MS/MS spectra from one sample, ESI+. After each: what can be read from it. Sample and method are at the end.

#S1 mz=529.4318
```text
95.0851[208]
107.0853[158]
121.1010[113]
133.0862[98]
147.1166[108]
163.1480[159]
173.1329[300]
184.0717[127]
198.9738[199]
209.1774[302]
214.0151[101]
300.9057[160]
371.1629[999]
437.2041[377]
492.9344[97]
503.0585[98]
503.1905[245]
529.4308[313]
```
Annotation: By mass alone: 173.1329 C13H17+, 163.1480 C12H19+, 147.1166 C11H15+, 133.0862 C6H13O3+, 121.1010 C9H13+, 107.0853 C8H11+, 95.0851 C7H11+. Retention 392 s.

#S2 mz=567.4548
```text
95.0854[55] C7H11+
109.1010[40] C8H13+
119.0855[76] C9H11+
121.1011[57] C9H13+
123.1169[45] C9H15+
137.1325[86] C10H17+
145.1012[41] C11H13+
163.1482[37] C12H19+
167.1433[42] C11H19O+
175.1483[63] C13H19+
177.1638[132] C13H21+
203.1795[77] C15H23+
207.1746[81] C14H23O+
241.1952[45] C18H25+
267.2109[80] C20H27+
273.2214[43] C19H29O+
535.4297[285] C40H55+ loss of CH4O
567.4564[999] precursor
```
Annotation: Ion formula probably C41H59O+. Retention 1488 s.
Possible structures for C41H58O [M+H]+ (probability): COC(C)(C)CC=CC(C)CC=CC(C)=CC=CC(C)=CC=CC=C(C)C=CC=C(C)C#CC=C(C)CCC=C(C)C 0.10; COC(C)(C)CCCC(C)=CC=CC(C)=CC=CC(C)=CC=CC=C(C)C=CC=C(C)C=CC=C(C)C=CC=C(C)C 0.08; Anhydrorhodovibrin, COC(C)(C)CC=CC(C)=CC=CC(C)=CC=CC(C)=CC=CC=C(C)C=CC=C(C)C=CC=C(C)CCC=C(C)C 0.07; COC1CCC(C)(C)C(C=CC(C)=CC=CC(C)=CC=CC=C(C)C=CC=C(C)C=CC2=C(C)CCCC2(C)C)=C1C 0.03; none of these 0.72

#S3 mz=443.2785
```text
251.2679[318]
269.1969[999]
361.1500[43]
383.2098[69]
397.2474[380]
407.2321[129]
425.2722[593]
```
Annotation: Ion formula probably C27H39O5+. This scan alone may not settle the call. Much of the strong signal is not assigned to this ion. Retention 207 s.

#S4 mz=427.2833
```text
253.1426[999] C14H21O4+
267.1414[43]
381.2121[218]
409.2253[292]
```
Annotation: C27H39O4+; most likely C27H38O4 as [M+H]+. No structure assigned. This scan alone may not settle the call. Retention 420 s.

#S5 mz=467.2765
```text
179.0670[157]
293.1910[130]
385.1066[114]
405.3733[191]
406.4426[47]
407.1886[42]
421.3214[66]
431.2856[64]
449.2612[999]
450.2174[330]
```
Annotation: Composition C27H40NaO5+; not identified further. Another ion of the same compound would help confirm this. Retention 221 s.

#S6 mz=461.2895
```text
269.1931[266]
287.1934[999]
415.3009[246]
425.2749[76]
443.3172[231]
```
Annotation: Composition C27H41O6+; not identified further. This scan alone may not settle the call. Much of the strong signal is not assigned to this ion. Retention 195 s.

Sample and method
Species: Homo sapiens
Mass spectrometer: LTQ Velos ETD
Sample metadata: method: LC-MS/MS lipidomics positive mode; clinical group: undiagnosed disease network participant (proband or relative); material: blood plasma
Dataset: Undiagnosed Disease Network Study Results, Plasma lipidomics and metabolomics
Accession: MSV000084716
